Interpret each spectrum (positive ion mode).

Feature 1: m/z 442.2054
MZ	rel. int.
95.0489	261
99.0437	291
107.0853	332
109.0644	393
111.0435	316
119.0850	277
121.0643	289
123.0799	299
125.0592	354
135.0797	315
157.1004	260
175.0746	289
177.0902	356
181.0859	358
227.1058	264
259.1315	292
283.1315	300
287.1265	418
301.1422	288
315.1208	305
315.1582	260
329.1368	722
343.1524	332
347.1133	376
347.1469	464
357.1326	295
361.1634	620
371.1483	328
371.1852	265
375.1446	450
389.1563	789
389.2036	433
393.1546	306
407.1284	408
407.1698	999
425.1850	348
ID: The ion is C21H32NO9+. Confidence 0.99. Observed at 327 s.
Assigned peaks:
95.0489 C6H7O+
99.0437 C5H7O2+
107.0853 C8H11+
109.0644 C7H9O+
111.0435 C6H7O2+
119.0850 C9H11+
121.0643 C8H9O+
123.0799 C8H11O+
125.0592 C7H9O2+
135.0797 C9H11O+
157.1004 C12H13+
175.0746 C11H11O2+
177.0902 C11H13O2+
181.0859 C10H13O3+
227.1058 C15H15O2+
259.1315 C16H19O3+
283.1315 C18H19O3+
301.1422 C18H21O4+
315.1208 C18H19O5+
315.1582 C19H23O4+
329.1368 C19H21O5+
343.1524 C20H23O5+ (CH9NO4 lost)
347.1469 C19H23O6+ (C2H9NO3 lost)
357.1326 C20H21O6+ (CH11NO3 lost)
361.1634 C20H25O6+ (CH7NO3 lost)
371.1483 C21H23O6+ (H9NO3 lost)
389.2036 C18H31NO8+•

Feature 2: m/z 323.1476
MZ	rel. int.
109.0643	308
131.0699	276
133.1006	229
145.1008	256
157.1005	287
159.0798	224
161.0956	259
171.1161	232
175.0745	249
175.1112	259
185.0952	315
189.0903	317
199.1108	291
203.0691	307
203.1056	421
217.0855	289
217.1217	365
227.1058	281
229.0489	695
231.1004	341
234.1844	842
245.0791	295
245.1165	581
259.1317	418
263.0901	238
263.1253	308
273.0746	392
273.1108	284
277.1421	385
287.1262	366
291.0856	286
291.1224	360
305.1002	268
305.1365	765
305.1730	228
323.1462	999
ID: C17H23O6+; most likely C17H22O6 as [M+H]+. No structure assigned. Confidence 0.88. Observed at 330 s.
Assigned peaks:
109.0643 C7H9O+
131.0699 C6H11O3+
133.1006 C10H13+
145.1008 C11H13+
157.1005 C12H13+
159.0798 C11H11O+
161.0956 C11H13O+
171.1161 C13H15+
175.0745 C11H11O2+
175.1112 C12H15O+
185.0952 C13H13O+
189.0903 C12H13O2+
199.1108 C14H15O+
203.0691 C12H11O3+
203.1056 C13H15O2+
217.0855 C13H13O3+
217.1217 C14H17O2+
227.1058 C15H15O2+ (C2H8O4 lost)
231.1004 C14H15O3+ (C3H8O3 lost)
245.0791 C14H13O4+ (C3H10O2 lost)
245.1165 C15H17O3+ (C2H6O3 lost)
259.1317 C16H19O3+ (CH2O2 + H2O lost)
263.0901 C14H15O5+ (C3H8O lost)
273.1108 C16H17O4+ (CH6O2 lost)
277.1421 C16H21O4+ (CH2O2 lost)
287.1262 C17H19O4+ (2 H2O lost)
291.1224 C16H19O5+ (CH4O lost)
305.1365 C17H21O5+ (H2O lost)
323.1462 C17H23O6+ (precursor)

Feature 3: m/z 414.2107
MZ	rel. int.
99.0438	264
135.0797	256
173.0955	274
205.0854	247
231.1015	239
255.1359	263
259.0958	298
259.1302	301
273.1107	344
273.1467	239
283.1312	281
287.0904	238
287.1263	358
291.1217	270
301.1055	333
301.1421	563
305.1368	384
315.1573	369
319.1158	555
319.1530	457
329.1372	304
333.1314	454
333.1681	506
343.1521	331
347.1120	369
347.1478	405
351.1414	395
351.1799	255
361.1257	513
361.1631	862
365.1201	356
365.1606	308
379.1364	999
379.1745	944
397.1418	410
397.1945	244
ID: C20H32NO8+; most likely C20H28O8 as [M+NH4]+. No structure assigned. Confidence 0.97. Observed at 335 s.
Assigned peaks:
99.0438 C5H7O2+
135.0797 C9H11O+
173.0955 C12H13O+
205.0854 C12H13O3+
255.1359 C17H19O2+
273.1467 C17H21O3+
283.1312 C18H19O3+
287.1263 C17H19O4+
301.1055 C17H17O5+
301.1421 C18H21O4+
305.1368 C17H21O5+
315.1573 C19H23O4+ (CH9NO4 lost)
319.1158 C17H19O6+ (C3H13NO2 lost)
319.1530 C18H23O5+ (C2H9NO3 lost)
329.1372 C19H21O5+ (CH11NO3 lost)
333.1314 C18H21O6+ (C2H11NO2 lost)
333.1681 C19H25O5+ (CH7NO3 lost)
343.1521 C20H23O5+ (H9NO3 lost)
347.1478 C19H23O6+ (CH9NO2 lost)
351.1414 C18H23O7+ (C2H9NO lost)
351.1799 C19H27O6+ (CH5NO2 lost)
361.1631 C20H25O6+ (2 H2O + NH3 lost)
379.1745 C20H27O7+ (H2O + NH3 lost)

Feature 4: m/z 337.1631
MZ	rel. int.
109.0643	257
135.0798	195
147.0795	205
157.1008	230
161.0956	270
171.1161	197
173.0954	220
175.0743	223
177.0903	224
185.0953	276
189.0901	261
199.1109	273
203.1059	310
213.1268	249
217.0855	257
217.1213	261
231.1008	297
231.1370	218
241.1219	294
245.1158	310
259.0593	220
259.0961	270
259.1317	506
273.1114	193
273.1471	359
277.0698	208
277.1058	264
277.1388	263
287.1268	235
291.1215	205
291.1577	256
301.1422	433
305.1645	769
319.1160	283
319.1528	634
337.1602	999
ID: Mass differences fit H2O to 319.1528, 2 H2O to 301.1422, CH2O2 to 291.1577, CH2O2 + H2O to 273.1471. Low-mass fragments fit 171.1161 C13H15+, 157.1008 C12H13+, 135.0798 C9H11O+, 109.0643 C7H9O+. Observed at 336 s.

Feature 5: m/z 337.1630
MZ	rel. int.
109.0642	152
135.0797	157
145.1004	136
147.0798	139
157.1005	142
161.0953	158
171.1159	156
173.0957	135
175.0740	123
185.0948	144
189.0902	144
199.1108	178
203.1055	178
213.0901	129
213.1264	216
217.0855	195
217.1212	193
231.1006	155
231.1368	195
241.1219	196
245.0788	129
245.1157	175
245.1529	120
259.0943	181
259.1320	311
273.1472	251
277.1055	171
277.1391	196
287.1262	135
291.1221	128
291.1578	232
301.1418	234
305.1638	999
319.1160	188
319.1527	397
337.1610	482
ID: C18H25O6+; most likely C18H24O6 as [M+H]+. No structure assigned. Confidence 0.83. Observed at 342 s.
Assigned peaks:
109.0642 C7H9O+
135.0797 C9H11O+
145.1004 C11H13+
147.0798 C10H11O+
157.1005 C12H13+
161.0953 C11H13O+
171.1159 C13H15+
173.0957 C12H13O+
175.0740 C11H11O2+
185.0948 C13H13O+
189.0902 C12H13O2+
199.1108 C14H15O+
203.1055 C13H15O2+
213.1264 C15H17O+
217.0855 C13H13O3+
217.1212 C14H17O2+
231.1006 C14H15O3+
231.1368 C15H19O2+
241.1219 C16H17O2+ (C2H8O4 lost)
245.1157 C15H17O3+ (C3H8O3 lost)
245.1529 C16H21O2+ (C2H4O4 lost)
259.1320 C16H19O3+ (C2H6O3 lost)
273.1472 C17H21O3+ (CH2O2 + H2O lost)
277.1055 C15H17O5+ (C3H8O lost)
287.1262 C17H19O4+ (CH6O2 lost)
291.1221 C16H19O5+ (C2H6O lost)
291.1578 C17H23O4+ (CH2O2 lost)
301.1418 C18H21O4+ (2 H2O lost)
319.1527 C18H23O5+ (H2O lost)
337.1610 C18H25O6+ (precursor)

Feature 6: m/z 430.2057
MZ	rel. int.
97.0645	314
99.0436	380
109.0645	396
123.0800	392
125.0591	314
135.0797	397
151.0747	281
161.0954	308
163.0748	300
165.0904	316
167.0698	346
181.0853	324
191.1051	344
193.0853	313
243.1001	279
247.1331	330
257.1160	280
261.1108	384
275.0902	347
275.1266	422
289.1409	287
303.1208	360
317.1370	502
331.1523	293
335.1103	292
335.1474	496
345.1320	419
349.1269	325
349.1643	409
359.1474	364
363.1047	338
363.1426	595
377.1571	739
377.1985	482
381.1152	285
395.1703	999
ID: C20H32NO9+; most likely C20H28O9 as [M+NH4]+. No structure assigned. Confidence 0.97. Observed at 347 s.
Assigned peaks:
97.0645 C6H9O+
99.0436 C5H7O2+
109.0645 C7H9O+
123.0800 C8H11O+
125.0591 C7H9O2+
135.0797 C9H11O+
151.0747 C9H11O2+
161.0954 C11H13O+
163.0748 C10H11O2+
165.0904 C10H13O2+
167.0698 C9H11O3+
181.0853 C10H13O3+
191.1051 C12H15O2+
193.0853 C11H13O3+
303.1208 C17H19O5+
317.1370 C18H21O5+
331.1523 C19H23O5+ (CH9NO4 lost)
335.1103 C17H19O7+ (C3H13NO2 lost)
335.1474 C18H23O6+ (C2H9NO3 lost)
345.1320 C19H21O6+ (CH11NO3 lost)
349.1269 C18H21O7+ (C2H11NO2 lost)
349.1643 C19H25O6+ (CH7NO3 lost)
359.1474 C20H23O6+ (H9NO3 lost)
363.1426 C19H23O7+ (CH9NO2 lost)
377.1571 C20H25O7+ (2 H2O + NH3 lost)

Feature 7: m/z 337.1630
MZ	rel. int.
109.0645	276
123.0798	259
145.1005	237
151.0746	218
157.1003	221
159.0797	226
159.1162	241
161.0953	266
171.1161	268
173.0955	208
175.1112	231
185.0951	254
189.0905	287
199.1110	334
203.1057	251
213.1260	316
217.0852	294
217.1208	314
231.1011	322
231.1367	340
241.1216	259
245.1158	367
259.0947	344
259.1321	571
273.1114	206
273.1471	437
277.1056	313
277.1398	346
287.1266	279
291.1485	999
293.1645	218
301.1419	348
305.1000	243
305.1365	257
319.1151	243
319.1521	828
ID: Mass differences fit H2O to 319.1521, CH4O to 305.1365, 2 H2O to 301.1419, CH2O2 + H2O to 273.1471. Low-mass fragments fit 171.1161 C13H15+, 159.1162 C12H15+, 157.1003 C12H13+, 145.1005 C11H13+, 123.0798 C8H11O+, 109.0645 C7H9O+. Observed at 348 s.

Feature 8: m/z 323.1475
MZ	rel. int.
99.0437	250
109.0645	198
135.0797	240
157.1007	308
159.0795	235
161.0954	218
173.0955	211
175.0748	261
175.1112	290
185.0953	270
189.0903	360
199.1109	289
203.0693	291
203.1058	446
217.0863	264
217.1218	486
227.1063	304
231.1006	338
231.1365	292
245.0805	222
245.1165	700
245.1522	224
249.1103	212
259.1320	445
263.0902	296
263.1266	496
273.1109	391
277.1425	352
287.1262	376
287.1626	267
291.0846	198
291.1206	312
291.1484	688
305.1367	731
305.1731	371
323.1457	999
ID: C17H23O6+; most likely C17H22O6 as [M+H]+. No structure assigned. Confidence 0.86. Observed at 349 s.
Assigned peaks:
99.0437 C5H7O2+
109.0645 C7H9O+
135.0797 C9H11O+
157.1007 C12H13+
159.0795 C11H11O+
161.0954 C11H13O+
173.0955 C12H13O+
175.0748 C11H11O2+
175.1112 C12H15O+
185.0953 C13H13O+
189.0903 C12H13O2+
199.1109 C14H15O+
203.0693 C12H11O3+
203.1058 C13H15O2+
217.1218 C14H17O2+
227.1063 C15H15O2+ (C2H8O4 lost)
231.1006 C14H15O3+ (C3H8O3 lost)
231.1365 C15H19O2+ (C2H4O4 lost)
245.0805 C14H13O4+ (C3H10O2 lost)
245.1165 C15H17O3+ (C2H6O3 lost)
245.1522 C16H21O2+ (CH2O4 lost)
249.1103 C14H17O4+ (C3H6O2 lost)
259.1320 C16H19O3+ (CH2O2 + H2O lost)
263.0902 C14H15O5+ (C3H8O lost)
263.1266 C15H19O4+ (C2H4O2 lost)
273.1109 C16H17O4+ (CH6O2 lost)
277.1425 C16H21O4+ (CH2O2 lost)
287.1262 C17H19O4+ (2 H2O lost)
291.1206 C16H19O5+ (CH4O lost)
305.1367 C17H21O5+ (H2O lost)
323.1457 C17H23O6+ (precursor)

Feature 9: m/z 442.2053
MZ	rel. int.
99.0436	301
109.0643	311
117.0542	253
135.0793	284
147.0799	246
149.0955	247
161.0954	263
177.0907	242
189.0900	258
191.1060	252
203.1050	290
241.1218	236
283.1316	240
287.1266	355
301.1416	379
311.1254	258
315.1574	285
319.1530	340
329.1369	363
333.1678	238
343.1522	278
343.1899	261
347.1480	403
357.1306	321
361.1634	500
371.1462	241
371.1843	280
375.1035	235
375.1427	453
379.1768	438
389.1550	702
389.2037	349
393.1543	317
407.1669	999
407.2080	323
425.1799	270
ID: The ion is C21H32NO9+. Confidence 1.00. Observed at 353 s.
Assigned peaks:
99.0436 C5H7O2+
109.0643 C7H9O+
117.0542 C5H9O3+
135.0793 C9H11O+
147.0799 C10H11O+
149.0955 C10H13O+
161.0954 C11H13O+
177.0907 C11H13O2+
189.0900 C12H13O2+
191.1060 C12H15O2+
203.1050 C13H15O2+
241.1218 C16H17O2+
283.1316 C18H19O3+
301.1416 C18H21O4+
315.1574 C19H23O4+
319.1530 C18H23O5+
329.1369 C19H21O5+
333.1678 C19H25O5+
343.1522 C20H23O5+ (CH9NO4 lost)
347.1480 C19H23O6+ (C2H9NO3 lost)
361.1634 C20H25O6+ (CH7NO3 lost)
371.1462 C21H23O6+ (H9NO3 lost)
375.1427 C20H23O7+ (CH9NO2 lost)
389.2037 C18H31NO8+•
425.1799 C21H29O9+ (NH3 lost)

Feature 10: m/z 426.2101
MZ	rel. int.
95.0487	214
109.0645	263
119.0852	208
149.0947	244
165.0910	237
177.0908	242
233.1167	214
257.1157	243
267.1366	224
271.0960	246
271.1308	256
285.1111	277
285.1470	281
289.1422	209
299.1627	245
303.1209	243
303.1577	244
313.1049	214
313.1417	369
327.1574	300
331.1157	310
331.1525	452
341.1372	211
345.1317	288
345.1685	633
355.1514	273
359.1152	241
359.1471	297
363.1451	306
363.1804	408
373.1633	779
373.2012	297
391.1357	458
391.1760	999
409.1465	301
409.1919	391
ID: C21H32NO8+; most likely C21H28O8 as [M+NH4]+. No structure assigned. Confidence 0.92. Observed at 353 s.
Assigned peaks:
95.0487 C6H7O+
109.0645 C7H9O+
119.0852 C9H11+
149.0947 C10H13O+
165.0910 C10H13O2+
177.0908 C11H13O2+
233.1167 C14H17O3+
267.1366 C18H19O2+
285.1470 C18H21O3+
289.1422 C17H21O4+
299.1627 C19H23O3+
303.1577 C18H23O4+
313.1049 C18H17O5+
313.1417 C19H21O4+
327.1574 C20H23O4+ (CH9NO4 lost)
331.1157 C18H19O6+ (C3H13NO2 lost)
331.1525 C19H23O5+ (C2H9NO3 lost)
341.1372 C20H21O5+ (CH11NO3 lost)
345.1317 C19H21O6+ (C2H11NO2 lost)
345.1685 C20H25O5+ (CH7NO3 lost)
355.1514 C21H23O5+ (H9NO3 lost)
359.1471 C20H23O6+ (CH9NO2 lost)
373.1633 C21H25O6+ (2 H2O + NH3 lost)

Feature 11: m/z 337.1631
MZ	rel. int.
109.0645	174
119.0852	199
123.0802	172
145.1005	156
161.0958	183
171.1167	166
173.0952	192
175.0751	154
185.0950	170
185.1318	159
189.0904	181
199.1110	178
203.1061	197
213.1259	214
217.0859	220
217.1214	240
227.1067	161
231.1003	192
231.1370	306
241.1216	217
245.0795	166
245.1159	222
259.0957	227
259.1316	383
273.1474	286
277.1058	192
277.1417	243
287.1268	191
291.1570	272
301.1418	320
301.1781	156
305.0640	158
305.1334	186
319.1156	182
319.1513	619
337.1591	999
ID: Mass differences fit 2 H2O to 301.1418, CH2O2 to 291.1570, C2H4O2 to 277.1417, CH2O2 + H2O to 273.1474. Low-mass fragments fit 171.1167 C13H15+, 145.1005 C11H13+, 123.0802 C8H11O+, 119.0852 C9H11+, 109.0645 C7H9O+. Observed at 354 s.

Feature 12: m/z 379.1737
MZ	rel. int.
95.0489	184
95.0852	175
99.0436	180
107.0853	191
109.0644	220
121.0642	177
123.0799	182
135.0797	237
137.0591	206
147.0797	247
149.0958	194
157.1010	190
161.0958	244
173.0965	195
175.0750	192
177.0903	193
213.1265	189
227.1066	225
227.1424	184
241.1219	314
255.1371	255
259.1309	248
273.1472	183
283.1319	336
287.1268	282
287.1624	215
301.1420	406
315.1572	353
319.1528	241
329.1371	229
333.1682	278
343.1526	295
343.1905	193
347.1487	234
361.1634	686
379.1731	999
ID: The ion is C20H27O7+. A better scan would help confirm this. Confidence 0.97. Observed at 356 s.
Assigned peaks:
95.0489 C6H7O+
95.0852 C7H11+
99.0436 C5H7O2+
107.0853 C8H11+
109.0644 C7H9O+
121.0642 C8H9O+
123.0799 C8H11O+
135.0797 C9H11O+
137.0591 C8H9O2+
147.0797 C10H11O+
149.0958 C10H13O+
157.1010 C12H13+
161.0958 C11H13O+
175.0750 C11H11O2+
177.0903 C11H13O2+
213.1265 C15H17O+
227.1066 C15H15O2+
227.1424 C16H19O+
241.1219 C16H17O2+
255.1371 C17H19O2+
259.1309 C16H19O3+
273.1472 C17H21O3+
283.1319 C18H19O3+ (C2H8O4 lost)
287.1268 C17H19O4+ (C3H8O3 lost)
287.1624 C18H23O3+ (C2H4O4 lost)
301.1420 C18H21O4+ (C2H6O3 lost)
315.1572 C19H23O4+ (CH2O2 + H2O lost)
319.1528 C18H23O5+ (C2H4O2 lost)
329.1371 C19H21O5+ (CH6O2 lost)
333.1682 C19H25O5+ (CH2O2 lost)
343.1526 C20H23O5+ (2 H2O lost)
347.1487 C19H23O6+ (CH4O lost)
361.1634 C20H25O6+ (H2O lost)
379.1731 C20H27O7+ (precursor)

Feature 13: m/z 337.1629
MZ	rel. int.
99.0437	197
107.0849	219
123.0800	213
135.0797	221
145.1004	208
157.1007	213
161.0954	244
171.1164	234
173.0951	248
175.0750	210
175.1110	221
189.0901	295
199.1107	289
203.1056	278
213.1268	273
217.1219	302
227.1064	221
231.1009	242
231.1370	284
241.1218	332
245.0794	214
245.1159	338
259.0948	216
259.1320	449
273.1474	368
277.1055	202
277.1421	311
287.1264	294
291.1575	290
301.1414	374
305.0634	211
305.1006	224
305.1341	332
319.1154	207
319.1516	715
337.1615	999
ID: C18H25O6+; most likely C18H24O6 as [M+H]+. No structure assigned. Confidence 0.88. Observed at 364 s.
Assigned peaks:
99.0437 C5H7O2+
107.0849 C8H11+
123.0800 C8H11O+
135.0797 C9H11O+
145.1004 C11H13+
157.1007 C12H13+
161.0954 C11H13O+
171.1164 C13H15+
173.0951 C12H13O+
175.0750 C11H11O2+
175.1110 C12H15O+
189.0901 C12H13O2+
199.1107 C14H15O+
203.1056 C13H15O2+
213.1268 C15H17O+
217.1219 C14H17O2+
227.1064 C15H15O2+
231.1009 C14H15O3+
231.1370 C15H19O2+
241.1218 C16H17O2+ (C2H8O4 lost)
245.1159 C15H17O3+ (C3H8O3 lost)
259.0948 C15H15O4+ (C3H10O2 lost)
259.1320 C16H19O3+ (C2H6O3 lost)
273.1474 C17H21O3+ (CH2O2 + H2O lost)
277.1055 C15H17O5+ (C3H8O lost)
277.1421 C16H21O4+ (C2H4O2 lost)
287.1264 C17H19O4+ (CH6O2 lost)
291.1575 C17H23O4+ (CH2O2 lost)
301.1414 C18H21O4+ (2 H2O lost)
337.1615 C18H25O6+ (precursor)

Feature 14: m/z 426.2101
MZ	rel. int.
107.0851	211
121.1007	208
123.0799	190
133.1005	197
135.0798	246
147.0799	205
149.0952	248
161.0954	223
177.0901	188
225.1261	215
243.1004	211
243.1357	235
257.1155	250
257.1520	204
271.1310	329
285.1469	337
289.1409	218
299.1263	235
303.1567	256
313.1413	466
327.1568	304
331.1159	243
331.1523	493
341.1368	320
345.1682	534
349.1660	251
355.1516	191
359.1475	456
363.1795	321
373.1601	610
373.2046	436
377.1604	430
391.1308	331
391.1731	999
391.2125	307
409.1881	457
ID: C21H32NO8+; most likely C21H28O8 as [M+NH4]+. No structure assigned. A better scan would help confirm this. Confidence 0.78. Observed at 381 s.
Assigned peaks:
107.0851 C8H11+
121.1007 C9H13+
123.0799 C8H11O+
133.1005 C10H13+
135.0798 C9H11O+
147.0799 C10H11O+
149.0952 C10H13O+
161.0954 C11H13O+
177.0901 C11H13O2+
225.1261 C16H17O+
257.1520 C17H21O2+
285.1469 C18H21O3+
299.1263 C18H19O4+
313.1413 C19H21O4+
327.1568 C20H23O4+ (CH9NO4 lost)
331.1159 C18H19O6+ (C3H13NO2 lost)
331.1523 C19H23O5+ (C2H9NO3 lost)
341.1368 C20H21O5+ (CH11NO3 lost)
345.1682 C20H25O5+ (CH7NO3 lost)
355.1516 C21H23O5+ (H9NO3 lost)
359.1475 C20H23O6+ (CH9NO2 lost)
363.1795 C20H27O6+ (CH5NO2 lost)
391.1731 C21H27O7+ (H2O + NH3 lost)

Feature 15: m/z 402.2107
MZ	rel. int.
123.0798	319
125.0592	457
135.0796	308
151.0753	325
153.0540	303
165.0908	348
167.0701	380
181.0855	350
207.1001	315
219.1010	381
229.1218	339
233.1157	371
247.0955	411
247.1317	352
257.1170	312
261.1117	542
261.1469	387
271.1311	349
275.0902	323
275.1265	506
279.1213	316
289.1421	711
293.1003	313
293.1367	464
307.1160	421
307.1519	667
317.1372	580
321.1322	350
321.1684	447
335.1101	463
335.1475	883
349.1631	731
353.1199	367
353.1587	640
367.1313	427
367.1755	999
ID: C19H32NO8+; most likely C19H28O8 as [M+NH4]+. No structure assigned. Confidence 0.95. Observed at 383 s.
Assigned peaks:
123.0798 C8H11O+
125.0592 C7H9O2+
135.0796 C9H11O+
151.0753 C9H11O2+
153.0540 C8H9O3+
165.0908 C10H13O2+
167.0701 C9H11O3+
181.0855 C10H13O3+
207.1001 C12H15O3+
219.1010 C13H15O3+
257.1170 C16H17O3+
261.1469 C16H21O3+
271.1311 C17H19O3+
275.1265 C16H19O4+
289.1421 C17H21O4+
293.1367 C16H21O5+
307.1160 C16H19O6+ (C3H13NO2 lost)
307.1519 C17H23O5+ (C2H9NO3 lost)
317.1372 C18H21O5+ (CH11NO3 lost)
321.1322 C17H21O6+ (C2H11NO2 lost)
321.1684 C18H25O5+ (CH7NO3 lost)
335.1475 C18H23O6+ (CH9NO2 lost)
349.1631 C19H25O6+ (2 H2O + NH3 lost)
353.1587 C18H25O7+ (CH7NO lost)

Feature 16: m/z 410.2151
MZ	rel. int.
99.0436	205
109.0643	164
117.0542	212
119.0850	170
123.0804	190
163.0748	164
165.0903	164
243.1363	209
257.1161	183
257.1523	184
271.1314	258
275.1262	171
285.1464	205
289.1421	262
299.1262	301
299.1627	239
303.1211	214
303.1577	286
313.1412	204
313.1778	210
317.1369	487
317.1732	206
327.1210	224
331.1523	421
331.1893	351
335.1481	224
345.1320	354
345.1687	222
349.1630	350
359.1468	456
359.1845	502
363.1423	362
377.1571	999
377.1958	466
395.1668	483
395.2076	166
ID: C21H32NO7+; most likely C21H28O7 as [M+NH4]+. No structure assigned. A better scan would help confirm this. Confidence 0.90. Observed at 387 s.
Assigned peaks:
99.0436 C5H7O2+
109.0643 C7H9O+
117.0542 C5H9O3+
119.0850 C9H11+
123.0804 C8H11O+
163.0748 C10H11O2+
165.0903 C10H13O2+
243.1363 C16H19O2+
257.1523 C17H21O2+
275.1262 C16H19O4+
285.1464 C18H21O3+
289.1421 C17H21O4+
299.1262 C18H19O4+
299.1627 C19H23O3+
303.1577 C18H23O4+
313.1412 C19H21O4+ (C2H11NO3 lost)
313.1778 C20H25O3+ (CH7NO4 lost)
317.1369 C18H21O5+ (C3H11NO2 lost)
317.1732 C19H25O4+ (C2H7NO3 lost)
331.1523 C19H23O5+ (C2H9NO2 lost)
331.1893 C20H27O4+ (CH5NO3 lost)
335.1481 C18H23O6+ (C3H9NO lost)
345.1687 C20H25O5+ (CH7NO2 lost)
349.1630 C19H25O6+ (C2H7NO lost)

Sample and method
Source given for the study: environmental samples
MS platform: Q Exactive
Study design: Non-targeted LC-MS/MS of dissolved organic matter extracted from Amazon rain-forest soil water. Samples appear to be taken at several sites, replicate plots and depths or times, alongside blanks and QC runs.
Sample: extract: solid phase extraction (PPL), methanol; method: C18 reverse phase, positive mode, Q Exactive; material: soil dissolved organic matter
Project: Soil DOM
Tags: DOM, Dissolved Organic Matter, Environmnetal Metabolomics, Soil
